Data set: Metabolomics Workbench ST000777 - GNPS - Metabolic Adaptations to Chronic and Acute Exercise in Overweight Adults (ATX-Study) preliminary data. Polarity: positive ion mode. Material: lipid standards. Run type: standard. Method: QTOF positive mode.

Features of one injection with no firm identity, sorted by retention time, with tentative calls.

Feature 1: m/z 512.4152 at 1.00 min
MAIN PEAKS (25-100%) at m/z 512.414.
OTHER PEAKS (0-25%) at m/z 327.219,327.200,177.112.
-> Fragments: 327.200 C14H31O8+, 177.112 C8H17O4+. [M+NH4]+ of C26H54O8; a weak lead is Dodecylheptaglycol, CCCCCCCCCCCCOCCOCCOCCOCCOCCOCCOCCO or something close to it. Class: Organooxygen compounds. (p = 0.68).
Candidates for C26H54O8 [M+NH4]+, with the chance of each: Dodecylheptaglycol, CCCCCCCCCCCCOCCOCCOCCOCCOCCOCCOCCO: 0.68; other: 0.32

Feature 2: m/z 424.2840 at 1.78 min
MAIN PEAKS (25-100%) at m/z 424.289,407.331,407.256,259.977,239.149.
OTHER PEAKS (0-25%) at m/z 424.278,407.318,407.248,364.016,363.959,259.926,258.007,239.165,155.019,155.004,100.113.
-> Precursor loses NH3 to 407.256. Small ions: 100.113 C6H14N+.

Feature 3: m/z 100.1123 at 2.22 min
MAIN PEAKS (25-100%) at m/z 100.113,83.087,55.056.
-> Composition C6H14N+; not identified further.

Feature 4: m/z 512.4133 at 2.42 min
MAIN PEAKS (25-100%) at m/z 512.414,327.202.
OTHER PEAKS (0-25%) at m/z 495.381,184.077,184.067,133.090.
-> Likely formula C26H54O8 ([M+NH4]+, ion C26H58NO8+). Class: Organooxygen compounds. This scan alone may not settle the call. (p = 0.89).
Candidates for C26H54O8 [M+NH4]+, with the chance of each: Dodecylheptaglycol, CCCCCCCCCCCCOCCOCCOCCOCCOCCOCCOCCO: 0.32; other: 0.68

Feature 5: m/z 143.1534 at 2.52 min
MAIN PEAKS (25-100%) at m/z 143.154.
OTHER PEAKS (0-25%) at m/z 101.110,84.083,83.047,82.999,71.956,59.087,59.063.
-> Ion formula probably C8H19N2+. This scan alone may not settle the call.

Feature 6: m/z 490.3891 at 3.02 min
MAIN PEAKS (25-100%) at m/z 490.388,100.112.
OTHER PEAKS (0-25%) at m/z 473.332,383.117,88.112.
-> Ion formula probably C30H52NO4+. This scan alone may not settle the call. (p = 0.85).
Candidates for C30H51NO4 [M+H]+, with the chance of each: CC1CCCN(C(=O)CCC(C)C2CCC3C4C(O)CC5CC(O)CCC5(C)C4CC(O)C23C)C1: 0.18; CC(CCC(=O)NC1CCCCC1)C1CCC2C3C(O)CC4CC(O)CCC4(C)C3CC(O)C12C: 0.04; CCOC(=O)C1CCC2C3CCC4CC(O)C(OCC)CC4(C)C3C(NC3CCCCC3)CC12C: 0.03; other: 0.75

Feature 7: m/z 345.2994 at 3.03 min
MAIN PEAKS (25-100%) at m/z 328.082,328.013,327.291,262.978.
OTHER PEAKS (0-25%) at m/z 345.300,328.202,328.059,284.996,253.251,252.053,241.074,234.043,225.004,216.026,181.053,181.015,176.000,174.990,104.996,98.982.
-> Fragments: 327.291 C20H39O3+, 253.251 C17H33O+. A weak lead: MG 17:0, C20H40O4, [M+H]+. Some main peaks are unassigned, so the spectrum may be mixed.

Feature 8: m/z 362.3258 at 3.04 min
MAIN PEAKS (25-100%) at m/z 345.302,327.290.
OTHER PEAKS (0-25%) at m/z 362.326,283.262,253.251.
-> Peaks explained: 345.302 C20H41O4+, 327.290 C20H39O3+, 253.251 C17H33O+. Probably MG 17:0, C20H40O4, as [M+NH4]+. (p = 0.82)

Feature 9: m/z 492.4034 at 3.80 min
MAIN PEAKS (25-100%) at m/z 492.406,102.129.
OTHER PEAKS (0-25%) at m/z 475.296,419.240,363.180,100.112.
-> Ion formula probably C30H54NO4+. This scan alone may not settle the call.

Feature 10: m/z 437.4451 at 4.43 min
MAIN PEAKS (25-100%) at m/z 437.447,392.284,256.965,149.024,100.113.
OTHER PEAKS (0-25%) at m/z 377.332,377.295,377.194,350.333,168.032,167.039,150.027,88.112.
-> Composition C28H57N2O+; not identified further. This scan alone may not settle the call.

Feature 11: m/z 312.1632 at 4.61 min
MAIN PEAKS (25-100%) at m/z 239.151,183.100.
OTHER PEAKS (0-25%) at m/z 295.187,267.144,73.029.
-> Ranked ion formulas (unconfirmed): C16H26NO3S+ (score 0.33, explains 87%). Small ions: 73.029 C3H5O2+.

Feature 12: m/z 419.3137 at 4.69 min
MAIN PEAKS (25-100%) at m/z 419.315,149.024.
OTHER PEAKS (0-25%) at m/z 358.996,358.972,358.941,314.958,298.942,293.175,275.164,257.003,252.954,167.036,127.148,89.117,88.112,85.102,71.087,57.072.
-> Composition C26H43O4+; not identified further. This scan alone may not settle the call. (p = 0.94).
Candidates for C26H42O4 [M+H]+, with the chance of each: bis(2,6-dimethylheptan-2-yl) benzene-1,2-dicarboxylate, CC(C)CCCC(C)(C)OC(=O)c1ccccc1C(=O)OC(C)(C)CCCC(C)C: 0.05; bis(3,4,4-trimethylhexyl) benzene-1,2-dicarboxylate, CCC(C)(C)C(C)CCOC(=O)c1ccccc1C(=O)OCCC(C)C(C)(C)CC: 0.04; bis(4,6-dimethylheptan-2-yl) benzene-1,2-dicarboxylate, CC(C)CC(C)CC(C)OC(=O)c1ccccc1C(=O)OC(C)CC(C)CC(C)C: 0.03; Di(2-nonyl) phthalate, CCCCCCCC(C)OC(=O)c1ccccc1C(=O)OC(C)CCCCCCC: 0.03; Di(2,6-dimethyl-4-heptyl) phthalate, CC(C)CC(CC(C)C)OC(=O)c1ccccc1C(=O)OC(CC(C)C)CC(C)C: 0.03; other: 0.82

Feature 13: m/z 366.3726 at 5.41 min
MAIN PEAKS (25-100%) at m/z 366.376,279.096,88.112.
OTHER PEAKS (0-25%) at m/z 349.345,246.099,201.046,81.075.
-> Assigned ions: 349.345 C24H45O+, 88.112 C5H14N+. Ion formula probably C24H48NO+.

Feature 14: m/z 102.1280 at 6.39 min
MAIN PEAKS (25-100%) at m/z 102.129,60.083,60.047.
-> Ion formula probably C6H16N+.

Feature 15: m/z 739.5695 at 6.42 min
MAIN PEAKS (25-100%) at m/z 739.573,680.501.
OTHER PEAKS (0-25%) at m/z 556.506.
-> Likely formula C40H81N2O6P ([M+Na]+, ion C40H81N2NaO6P+). Class: Sphingolipids. (p = 0.89)

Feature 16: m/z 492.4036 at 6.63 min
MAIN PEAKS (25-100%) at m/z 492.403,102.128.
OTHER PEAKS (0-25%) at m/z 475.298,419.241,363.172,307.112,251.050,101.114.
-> Ion formula probably C30H54NO4+. The call may need more than this one scan. (p = 0.65)
